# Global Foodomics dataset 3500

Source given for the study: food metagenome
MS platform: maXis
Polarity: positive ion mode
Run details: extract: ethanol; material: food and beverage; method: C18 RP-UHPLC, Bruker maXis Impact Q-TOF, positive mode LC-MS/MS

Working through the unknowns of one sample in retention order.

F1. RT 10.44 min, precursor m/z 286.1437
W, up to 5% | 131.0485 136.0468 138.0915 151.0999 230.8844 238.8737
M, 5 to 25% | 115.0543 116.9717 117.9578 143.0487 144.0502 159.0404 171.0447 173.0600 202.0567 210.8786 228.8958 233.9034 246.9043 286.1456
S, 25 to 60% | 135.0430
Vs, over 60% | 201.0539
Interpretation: The ion is C17H20NO3+. This scan alone may not settle the call.
Assigned peaks: m/z 115.0543 C9H7+; m/z 135.0430 C8H7O2+; m/z 143.0487 C10H7O+; m/z 171.0447 C11H7O2+; m/z 173.0600 C11H9O2+; m/z 201.0539 C12H9O3+ (C5H11N lost); m/z 286.1456 C17H20NO3+ precursor

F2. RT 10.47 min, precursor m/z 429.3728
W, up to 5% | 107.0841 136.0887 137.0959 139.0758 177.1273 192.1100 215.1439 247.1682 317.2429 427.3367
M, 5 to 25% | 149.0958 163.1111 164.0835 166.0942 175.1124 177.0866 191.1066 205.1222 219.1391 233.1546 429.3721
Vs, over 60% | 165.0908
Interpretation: Likely formula C29H48O2 ([M+H]+, ion C29H49O2+). Class: Prenol lipids.
Assigned peaks: m/z 149.0958 C10H13O+; m/z 163.1111 C11H15O+; m/z 164.0835 C10H12O2+•; m/z 165.0908 C10H13O2+; m/z 175.1124 C12H15O+; m/z 191.1066 C12H15O2+; m/z 205.1222 C13H17O2+; m/z 429.3721 C29H49O2+ precursor
Candidates for C29H48O2 [M+H]+, with the chance of each: 30% C=C(C)CCCC(C)CCCC(C)CCCC1(C)CCc2c(C)c(O)c(C)c(C)c2O1; 3% C=C(C)C(CCC(C)CCCC(C)C)CCC1(C)CCc2c(C)c(O)c(C)c(C)c2O1; 67% other

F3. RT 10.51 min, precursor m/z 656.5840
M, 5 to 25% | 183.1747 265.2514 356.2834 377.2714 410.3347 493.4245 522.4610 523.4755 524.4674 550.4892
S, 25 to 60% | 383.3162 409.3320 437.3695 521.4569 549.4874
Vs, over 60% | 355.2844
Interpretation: The ion is C39H78NO6+. This scan alone may not settle the call.

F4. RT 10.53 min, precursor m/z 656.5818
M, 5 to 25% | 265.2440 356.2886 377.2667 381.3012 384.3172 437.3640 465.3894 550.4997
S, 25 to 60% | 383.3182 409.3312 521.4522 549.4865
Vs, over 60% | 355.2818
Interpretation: Tentative composition C39H78NO6+. The call may need more than this one scan. Much of the strong signal is not assigned to this ion.

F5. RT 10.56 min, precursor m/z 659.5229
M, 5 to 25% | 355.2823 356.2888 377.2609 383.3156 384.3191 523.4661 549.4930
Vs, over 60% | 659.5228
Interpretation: Likely formula C39H72O6 ([M+Na]+, ion C39H72NaO6+).

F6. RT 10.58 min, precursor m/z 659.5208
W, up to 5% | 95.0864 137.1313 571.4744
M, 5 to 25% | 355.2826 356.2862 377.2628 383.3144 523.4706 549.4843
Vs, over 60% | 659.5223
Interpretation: Likely formula C39H72O6 ([M+Na]+, ion C39H72NaO6+).
Assigned peaks: m/z 95.0864 C7H11+; m/z 549.4843 C33H66NaO4+; m/z 659.5223 C39H72NaO6+ precursor

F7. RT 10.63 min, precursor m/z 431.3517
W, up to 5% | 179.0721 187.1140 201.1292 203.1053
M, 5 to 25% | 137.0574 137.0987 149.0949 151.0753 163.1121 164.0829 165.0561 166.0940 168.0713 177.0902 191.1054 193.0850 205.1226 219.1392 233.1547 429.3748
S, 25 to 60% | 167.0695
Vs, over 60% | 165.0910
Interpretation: Tentative composition C28H47O3+. This scan alone may not settle the call.
Assigned peaks: m/z 151.0753 C9H11O2+; m/z 163.1121 C11H15O+; m/z 165.0910 C10H13O2+; m/z 167.0695 C9H11O3+; m/z 177.0902 C11H13O2+; m/z 193.0850 C11H13O3+; m/z 205.1226 C13H17O2+
Candidates for C28H46O3 [M+H]+, with the chance of each: 7% CC1=C(C)C2=C(CCC(C)(CCCC(C)CCCC(C)CCCC(C)C)O2)C(=O)C1=O; 4% CC(=CCC1=C(O)C(C)=C(C)C(=O)C1=O)CCCC(C)CCCC(C)CCCC(C)C; 3% Cc1c(O)cc2c(c1C)OC(C)(CCCC(C)CCCC(C)CCCC(C)C)CC2=O; 86% other

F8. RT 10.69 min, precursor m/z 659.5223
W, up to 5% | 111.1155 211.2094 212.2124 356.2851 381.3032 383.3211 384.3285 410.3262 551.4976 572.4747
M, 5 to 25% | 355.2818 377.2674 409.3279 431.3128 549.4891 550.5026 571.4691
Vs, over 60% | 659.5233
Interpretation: Tentative composition C39H72NaO6+.
Assigned peaks: m/z 355.2818 C19H40NaO4+; m/z 409.3279 C23H46NaO4+; m/z 431.3128 C25H44NaO4+; m/z 549.4891 C35H65O4+; m/z 571.4691 C35H64NaO4+ (C4H8O2 lost); m/z 659.5233 C39H72NaO6+ precursor

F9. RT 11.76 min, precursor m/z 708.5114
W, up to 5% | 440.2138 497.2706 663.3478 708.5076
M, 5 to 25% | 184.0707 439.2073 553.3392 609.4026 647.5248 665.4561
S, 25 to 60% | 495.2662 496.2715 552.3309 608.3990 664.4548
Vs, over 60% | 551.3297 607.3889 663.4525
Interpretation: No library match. Ranked ion formulas (unconfirmed): C44H71NO4P+, score 0.11. Neutral losses: C2H7N to 663.4525.

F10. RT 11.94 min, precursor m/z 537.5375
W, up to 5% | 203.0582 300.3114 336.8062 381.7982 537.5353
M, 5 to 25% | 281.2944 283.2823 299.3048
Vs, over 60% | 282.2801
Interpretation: [M+H]+ of C34H68N2O2; a weak lead is N-[2-(hexadecanoylamino)ethyl]hexadecanamide, CCCCCCCCCCCCCCCC(=O)NCCNC(=O)CCCCCCCCCCCCCCC or something close to it.
Assigned peaks: m/z 281.2944 C18H37N2+; m/z 282.2801 C18H36NO+; m/z 299.3048 C18H39N2O+; m/z 537.5353 C34H69N2O2+ precursor
Candidates for C34H68N2O2 [M+H]+, with the chance of each: 68% N-[2-(hexadecanoylamino)ethyl]hexadecanamide, CCCCCCCCCCCCCCCC(=O)NCCNC(=O)CCCCCCCCCCCCCCC; 32% other

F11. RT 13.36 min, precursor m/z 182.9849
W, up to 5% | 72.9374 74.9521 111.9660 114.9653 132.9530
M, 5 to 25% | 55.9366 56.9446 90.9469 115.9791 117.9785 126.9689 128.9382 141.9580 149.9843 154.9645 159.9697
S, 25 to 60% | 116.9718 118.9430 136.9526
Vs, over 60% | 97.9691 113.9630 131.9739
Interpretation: Likely inorganic or metal-containing ion.
